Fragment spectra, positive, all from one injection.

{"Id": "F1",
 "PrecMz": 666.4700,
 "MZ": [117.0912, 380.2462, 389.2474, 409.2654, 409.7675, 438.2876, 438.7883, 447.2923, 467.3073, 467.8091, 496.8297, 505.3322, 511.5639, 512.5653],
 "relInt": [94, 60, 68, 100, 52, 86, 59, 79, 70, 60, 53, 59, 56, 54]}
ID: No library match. Formula: undetermined. By mass alone: 117.0912 C6H13O2+. tR 8.7 min.

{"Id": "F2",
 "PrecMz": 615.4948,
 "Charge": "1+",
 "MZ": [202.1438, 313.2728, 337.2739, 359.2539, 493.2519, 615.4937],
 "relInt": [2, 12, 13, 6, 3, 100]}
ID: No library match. Formula: undetermined. tR 9.0 min.

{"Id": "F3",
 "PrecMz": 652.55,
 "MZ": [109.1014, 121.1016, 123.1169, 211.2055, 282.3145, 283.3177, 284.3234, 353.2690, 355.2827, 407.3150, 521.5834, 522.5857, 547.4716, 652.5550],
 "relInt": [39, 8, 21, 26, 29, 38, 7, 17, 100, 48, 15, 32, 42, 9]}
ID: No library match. Formula: undetermined. By mass alone: 123.1169 C9H15+, 121.1016 C9H13+, 109.1014 C8H13+. tR 9.2 min.

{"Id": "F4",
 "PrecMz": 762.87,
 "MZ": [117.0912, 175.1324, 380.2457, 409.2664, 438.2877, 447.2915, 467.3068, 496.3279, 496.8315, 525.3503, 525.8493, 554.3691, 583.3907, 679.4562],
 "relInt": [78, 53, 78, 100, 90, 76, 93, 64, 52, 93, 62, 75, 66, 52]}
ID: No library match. Formula: undetermined. By mass alone: 117.0912 C6H13O2+. tR 9.5 min.

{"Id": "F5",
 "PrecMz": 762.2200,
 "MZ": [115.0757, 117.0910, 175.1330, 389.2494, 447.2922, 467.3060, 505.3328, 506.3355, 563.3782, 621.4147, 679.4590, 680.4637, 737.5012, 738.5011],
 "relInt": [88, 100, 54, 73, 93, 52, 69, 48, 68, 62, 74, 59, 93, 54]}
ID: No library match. Formula: undetermined. By mass alone: 117.0910 C6H13O2+, 115.0757 C6H11O2+. tR 9.5 min.

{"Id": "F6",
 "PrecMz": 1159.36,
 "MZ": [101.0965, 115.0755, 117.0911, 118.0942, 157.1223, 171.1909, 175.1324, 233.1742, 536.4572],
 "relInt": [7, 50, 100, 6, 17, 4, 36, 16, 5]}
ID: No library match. Formula: undetermined. By mass alone: 157.1223 C9H17O2+, 117.0911 C6H13O2+, 115.0755 C6H11O2+, 101.0965 C6H13O+. tR 9.7 min.

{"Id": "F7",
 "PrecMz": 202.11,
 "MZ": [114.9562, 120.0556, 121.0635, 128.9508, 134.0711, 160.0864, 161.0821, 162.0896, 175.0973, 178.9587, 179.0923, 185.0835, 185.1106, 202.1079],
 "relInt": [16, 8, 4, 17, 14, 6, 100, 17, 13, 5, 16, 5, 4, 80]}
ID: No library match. Formula: undetermined. By mass alone: 161.0821 C8H9N4+, 160.0864 C9H10N3+, 134.0711 C7H8N3+, 120.0556 C6H6N3+. tR 10.6 min.

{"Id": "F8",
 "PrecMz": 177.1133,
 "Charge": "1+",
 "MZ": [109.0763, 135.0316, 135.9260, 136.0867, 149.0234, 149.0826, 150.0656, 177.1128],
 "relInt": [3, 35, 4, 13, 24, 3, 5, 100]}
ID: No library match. Formula: undetermined. By mass alone: 136.0867 C7H10N3+, 109.0763 C6H9N2+. tR 11.5 min.

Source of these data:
Listed for the study as a whole: Homo sapiens, Felis catus
Instrument: qExactive
Method: C18 reversed phase, positive mode, QExactive, data-dependent MS/MS
Extract: 70% methanol swab extract
Dataset: Fermentation Festival Samples GNPS
MassIVE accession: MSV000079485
